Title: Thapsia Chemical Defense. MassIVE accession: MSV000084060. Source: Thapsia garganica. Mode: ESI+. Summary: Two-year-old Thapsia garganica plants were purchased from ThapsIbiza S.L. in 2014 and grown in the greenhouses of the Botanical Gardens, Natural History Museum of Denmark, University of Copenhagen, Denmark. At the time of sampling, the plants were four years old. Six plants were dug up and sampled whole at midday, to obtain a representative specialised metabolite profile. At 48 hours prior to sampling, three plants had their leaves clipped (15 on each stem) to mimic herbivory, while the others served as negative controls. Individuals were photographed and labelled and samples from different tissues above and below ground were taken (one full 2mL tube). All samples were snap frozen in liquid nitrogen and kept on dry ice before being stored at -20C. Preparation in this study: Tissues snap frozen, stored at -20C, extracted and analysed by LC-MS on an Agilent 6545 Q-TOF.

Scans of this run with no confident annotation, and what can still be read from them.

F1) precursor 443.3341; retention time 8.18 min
very strong [>50%]: m/z 443.333 [C23H48NaO6+ (precursor)]
strong [15-50%]: m/z 261.130 [C10H22NaO6+]
medium [4-15%]: m/z 267.088
weak [<4%]: m/z 267.147
ID: Best ion formula, uncertain: C23H48NaO6+. (p = 0.71).
Structure candidates for C23H48O6 [M+Na]+, most likely first: 30% 2-[2-[2-[2-(2-tridecoxyethoxy)ethoxy]ethoxy]ethoxy]ethanol, CCCCCCCCCCCCCOCCOCCOCCOCCOCCO | 3% CC(C)CCCCCCCCCCOCCOCCOCCOCCOCCO | 67% something else

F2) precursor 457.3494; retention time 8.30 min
very strong [>50%]: m/z 457.349 [C24H50NaO6+ (precursor)]
strong [15-50%]: m/z 87.044 [C4H7O2+]
medium [4-15%]: m/z 122.068
weak [<4%]: m/z 455.233 87.075
ID: Best ion formula, uncertain: C24H50NaO6+. A better scan would help confirm this. (p = 0.66).
Structure candidates for C24H50O6 [M+Na]+, most likely first: 25% CCCCCCCCCCCCCCOCCOCCOCCOCCOCCO | 75% something else

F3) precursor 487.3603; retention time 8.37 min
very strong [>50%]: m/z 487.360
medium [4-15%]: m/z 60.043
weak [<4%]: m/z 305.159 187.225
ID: Best ion formula, uncertain: C25H52NaO7+. A better scan would help confirm this.
